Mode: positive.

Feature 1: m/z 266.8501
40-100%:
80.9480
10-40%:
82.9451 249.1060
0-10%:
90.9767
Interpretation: Likely inorganic or metal-containing ion. Confidence 0.80. Observed at 18 s.

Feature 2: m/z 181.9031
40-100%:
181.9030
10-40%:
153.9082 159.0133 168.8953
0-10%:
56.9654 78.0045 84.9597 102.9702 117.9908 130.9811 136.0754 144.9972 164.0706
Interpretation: Neutral losses: CO to 153.9082. Observed at 24 s.

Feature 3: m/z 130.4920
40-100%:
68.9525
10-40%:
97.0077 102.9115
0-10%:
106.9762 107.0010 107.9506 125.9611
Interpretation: Likely inorganic or metal-containing ion. Confidence 0.80. Observed at 26 s.

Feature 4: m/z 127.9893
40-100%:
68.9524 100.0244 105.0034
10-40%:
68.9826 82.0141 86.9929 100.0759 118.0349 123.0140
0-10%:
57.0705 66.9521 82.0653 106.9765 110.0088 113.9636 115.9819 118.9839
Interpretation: Unassigned. Observed at 27 s.

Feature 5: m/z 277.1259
40-100%:
259.1148 [C10H20NaO6+ loss of H2O] 277.1260 [C10H22NaO7+ (precursor)]
10-40%:
154.0862 186.1125
0-10%:
50.0112 65.9224 108.0550 113.0126 118.0852 128.1070
Interpretation: C10H22NaO7+; most likely C10H22O7 as [M+Na]+. No structure assigned. Confidence 0.86. Observed at 33 s.

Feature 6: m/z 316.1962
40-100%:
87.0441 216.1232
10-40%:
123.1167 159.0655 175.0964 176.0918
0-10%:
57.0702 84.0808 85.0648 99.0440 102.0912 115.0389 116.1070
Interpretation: By mass alone: 116.1070 C6H14NO+, 115.0389 C5H7O3+, 102.0912 C5H12NO+, 99.0440 C5H7O2+, 87.0441 C4H7O2+, 85.0648 C5H9O+, 84.0808 C5H10N+. Observed at 85 s.

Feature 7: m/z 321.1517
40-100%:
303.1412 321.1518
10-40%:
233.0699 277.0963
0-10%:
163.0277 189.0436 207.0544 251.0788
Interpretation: Neutral losses: H2O to 303.1412. Candidate ion formulas, none certain: C18H25O3S+, score 0.08. Observed at 105 s.

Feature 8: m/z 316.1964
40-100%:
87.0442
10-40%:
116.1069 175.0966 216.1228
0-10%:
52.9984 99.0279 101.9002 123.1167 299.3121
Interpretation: By mass alone: 116.1069 C6H14NO+, 87.0442 C4H7O2+. Observed at 107 s.

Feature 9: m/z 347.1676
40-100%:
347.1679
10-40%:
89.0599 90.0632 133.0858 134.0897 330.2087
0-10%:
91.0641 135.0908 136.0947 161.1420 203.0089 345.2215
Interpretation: By mass alone: 133.0858 C6H13O3+, 89.0599 C4H9O2+. Commonly read as 133.0858 (polyethylene glycol unit), 89.0599 (polyethylene glycol unit), though other structures fit. Observed at 133 s.

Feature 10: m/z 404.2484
40-100%:
87.0441 [C4H7O2+]
10-40%:
89.0597 [C4H9O2+] 113.0598 [C6H9O2+] 131.0702 [C6H11O3+] 133.0859 [C6H13O3+]
0-10%:
95.0492 [C6H7O+] 175.0963 [C8H15O4+]
Interpretation: Tentative composition C16H38NO10+. This ion alone may not settle the call. Confidence 0.57. Observed at 136 s.

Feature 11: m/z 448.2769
40-100%:
87.0441 [C4H7O2+]
10-40%:
89.0597 [C4H9O2+] 113.0596 [C6H9O2+] 131.0702 [C6H11O3+]
0-10%:
95.0489 [C6H7O+] 133.0858 [C6H13O3+] 175.0966 [C8H15O4+]
Interpretation: Tentative composition C18H42NO11+. Confidence 0.66. Observed at 149 s.

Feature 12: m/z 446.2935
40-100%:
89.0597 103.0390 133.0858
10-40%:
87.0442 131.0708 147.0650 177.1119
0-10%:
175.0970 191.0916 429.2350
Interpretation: Candidate ion formulas, none certain: C23H44NO5S+, score 0.89. If right, neutral C23H43NO5S, [M+H]+. Assuming C23H44NO5S+: main product ions: 191.0916 C8H15O5+, 175.0970 C8H15O4+, 147.0650 C6H11O4+, 131.0708 C6H11O3+, 103.0390 C4H7O3+, 87.0442 C4H7O2+. Observed at 157 s.

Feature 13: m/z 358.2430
40-100%:
59.0496 [C3H7O+] 89.0598 [C4H9O2+] 103.0754 [C5H11O2+ (piece *CCOCCOC)] 133.0860 [C6H13O3+]
10-40%:
147.1015 [C7H15O3+ (piece *CCOCCOCCOC)] 177.1117 [C8H17O4+] 341.2171 [C15H33O8+ loss of NH3]
0-10%:
87.0442 [C4H7O2+] 209.1396
Interpretation: Likely COCCOCCOCCOCCOCCOCCOCCO (C15H32O8, [M+NH4]+). Likely class: Organooxygen compounds. Confidence 0.79. Observed at 162 s.
Ranked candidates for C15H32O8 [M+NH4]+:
COCCOCCOCCOCCOCCOCCOCCO: 0.79
other: 0.21

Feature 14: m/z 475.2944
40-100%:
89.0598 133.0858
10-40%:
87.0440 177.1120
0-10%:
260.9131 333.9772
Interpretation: C20H44NO11+; most likely C20H40O11 as [M+NH4]+. No structure assigned. Likely class: Organooxygen compounds. The selected precursor is its M+1 isotope peak. Confidence 0.91. Observed at 164 s.

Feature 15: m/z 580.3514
40-100%:
87.0442 [C4H7O2+]
10-40%:
89.0598 [C4H9O2+] 113.0597 [C6H9O2+] 131.0703 [C6H11O3+] 133.0859 [C6H13O3+]
0-10%:
59.0496 [C3H7O+] 73.0286 [C3H5O2+] 157.0860 [C8H13O3+]
Interpretation: Tentative composition C24H54NO14+. Likely class: Organooxygen compounds. Confidence 0.66. Observed at 173 s.
Ranked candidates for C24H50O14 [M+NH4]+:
OCCOCCOCCOCCOCCOCCOCCOCCOCCOCCOCCOCCOO: 0.20
OCCOCCOCCOCCOCCOCCOOCCOCCOCCOCCOCCOCCO: 0.04
other: 0.76

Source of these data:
Source given for the study: environmental samples
Mass spectrometer: Q Exactive
Method: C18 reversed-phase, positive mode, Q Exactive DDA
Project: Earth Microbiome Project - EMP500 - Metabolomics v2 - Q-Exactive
